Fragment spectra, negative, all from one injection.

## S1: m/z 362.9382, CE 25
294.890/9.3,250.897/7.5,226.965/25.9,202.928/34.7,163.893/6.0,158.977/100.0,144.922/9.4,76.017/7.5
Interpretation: Reads as inorganic or metal-containing ion. Observed at 7.2 min.

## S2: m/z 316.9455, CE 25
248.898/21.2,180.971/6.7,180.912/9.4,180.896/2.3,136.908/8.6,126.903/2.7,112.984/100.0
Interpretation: Reads as inorganic or metal-containing ion. The spectrum may be mixed. Observed at 7.2 min.

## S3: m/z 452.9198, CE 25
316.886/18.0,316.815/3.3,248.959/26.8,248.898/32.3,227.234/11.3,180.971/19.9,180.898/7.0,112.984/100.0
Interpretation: Reads as inorganic or metal-containing ion. Observed at 7.2 min.

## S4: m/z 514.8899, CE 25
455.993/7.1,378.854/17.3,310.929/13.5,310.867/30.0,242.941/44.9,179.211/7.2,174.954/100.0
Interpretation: Reads as inorganic or metal-containing ion. Observed at 7.2 min.

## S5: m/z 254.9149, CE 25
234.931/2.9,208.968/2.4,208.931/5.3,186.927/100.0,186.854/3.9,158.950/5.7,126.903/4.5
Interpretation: Reads as inorganic or metal-containing ion. Observed at 7.2 min.

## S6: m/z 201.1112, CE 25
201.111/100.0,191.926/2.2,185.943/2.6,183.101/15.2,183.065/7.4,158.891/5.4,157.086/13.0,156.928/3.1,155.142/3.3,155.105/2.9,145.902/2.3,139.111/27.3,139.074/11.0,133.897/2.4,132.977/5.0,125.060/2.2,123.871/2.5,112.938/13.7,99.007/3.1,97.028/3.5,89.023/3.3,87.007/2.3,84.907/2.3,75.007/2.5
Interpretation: Ion formula C10H17O4-; adduct and structure open. This scan alone may not settle the call. Observed at 7.2 min.
Peaks: 89.023 = C3H5O3-; 97.028 = C5H5O2-; 125.060 = C7H9O2-; 139.111 = C9H15O-; 157.086 = C8H13O3-; 183.101 = C10H15O3-; 201.111 = C10H17O4- precursor

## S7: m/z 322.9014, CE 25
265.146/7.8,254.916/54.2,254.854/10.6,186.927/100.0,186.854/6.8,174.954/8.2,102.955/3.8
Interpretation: Reads as inorganic or metal-containing ion. Observed at 7.2 min.

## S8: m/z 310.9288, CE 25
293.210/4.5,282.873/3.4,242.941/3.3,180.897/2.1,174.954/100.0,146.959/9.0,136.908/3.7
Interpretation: Reads as inorganic or metal-containing ion. Observed at 7.3 min.

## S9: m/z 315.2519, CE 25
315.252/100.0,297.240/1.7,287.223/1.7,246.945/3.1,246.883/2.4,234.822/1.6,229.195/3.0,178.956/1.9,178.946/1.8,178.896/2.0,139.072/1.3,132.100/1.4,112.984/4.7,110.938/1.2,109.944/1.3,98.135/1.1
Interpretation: Ion formula C18H35O4-; adduct and structure open. This scan alone may not settle the call. Observed at 7.3 min.

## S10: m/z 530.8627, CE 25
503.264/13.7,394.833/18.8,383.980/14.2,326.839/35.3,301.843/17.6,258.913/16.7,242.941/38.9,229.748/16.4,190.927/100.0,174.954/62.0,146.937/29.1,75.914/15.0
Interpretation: Reads as inorganic or metal-containing ion. Observed at 7.3 min.

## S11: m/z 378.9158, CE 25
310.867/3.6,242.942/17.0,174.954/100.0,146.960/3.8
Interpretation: Reads as inorganic or metal-containing ion. Observed at 7.3 min.

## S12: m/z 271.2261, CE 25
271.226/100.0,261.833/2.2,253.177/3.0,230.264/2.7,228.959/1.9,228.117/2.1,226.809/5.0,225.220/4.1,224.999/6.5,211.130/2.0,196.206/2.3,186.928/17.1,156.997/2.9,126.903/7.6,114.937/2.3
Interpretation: Tentative composition C16H31O3-. Observed at 7.3 min.

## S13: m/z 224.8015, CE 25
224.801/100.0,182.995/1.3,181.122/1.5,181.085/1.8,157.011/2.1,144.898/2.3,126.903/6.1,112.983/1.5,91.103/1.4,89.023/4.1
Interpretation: Reads as inorganic or metal-containing ion. This scan alone may not settle the call. Observed at 7.3 min.

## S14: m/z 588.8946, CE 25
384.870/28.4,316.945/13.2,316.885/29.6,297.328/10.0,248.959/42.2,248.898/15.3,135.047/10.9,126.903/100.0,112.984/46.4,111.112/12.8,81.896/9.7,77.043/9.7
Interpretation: Reads as inorganic or metal-containing ion. Observed at 7.3 min.

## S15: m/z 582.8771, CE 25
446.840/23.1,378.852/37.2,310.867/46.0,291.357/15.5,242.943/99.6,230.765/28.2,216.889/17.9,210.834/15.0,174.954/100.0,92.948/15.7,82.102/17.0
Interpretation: Reads as inorganic or metal-containing ion. Observed at 7.3 min.

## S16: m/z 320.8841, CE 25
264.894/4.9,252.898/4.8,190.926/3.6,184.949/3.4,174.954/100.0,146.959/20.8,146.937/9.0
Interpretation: Reads as inorganic or metal-containing ion. Observed at 7.3 min.

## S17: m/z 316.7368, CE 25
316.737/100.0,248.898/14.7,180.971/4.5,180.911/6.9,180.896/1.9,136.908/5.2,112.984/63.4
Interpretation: Reads as inorganic or metal-containing ion. The spectrum may be mixed. Observed at 7.3 min.

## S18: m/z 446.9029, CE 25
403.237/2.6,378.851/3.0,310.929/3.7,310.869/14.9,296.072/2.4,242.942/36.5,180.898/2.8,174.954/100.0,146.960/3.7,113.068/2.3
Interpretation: Reads as inorganic or metal-containing ion. Observed at 7.3 min.

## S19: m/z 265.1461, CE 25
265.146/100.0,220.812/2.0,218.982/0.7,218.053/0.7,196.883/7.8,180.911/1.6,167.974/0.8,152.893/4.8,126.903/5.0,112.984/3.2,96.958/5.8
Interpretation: Reads as inorganic or metal-containing ion. Observed at 7.3 min.

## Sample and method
Organism or sample type: Mus musculus
MS platform: Thermo Q Exactive Plus Orbitrap
This injection: method: negative mode, reversed phase C18; time: 16 weeks; material: liver; genotype: LBP overexpression knock-in (LBP KI/KI); treatment: high-fat diet; chromatography: Reversed phase; ACQUITY UPLC CSH C18 (100 x 2.1mm,1.7um)
Title: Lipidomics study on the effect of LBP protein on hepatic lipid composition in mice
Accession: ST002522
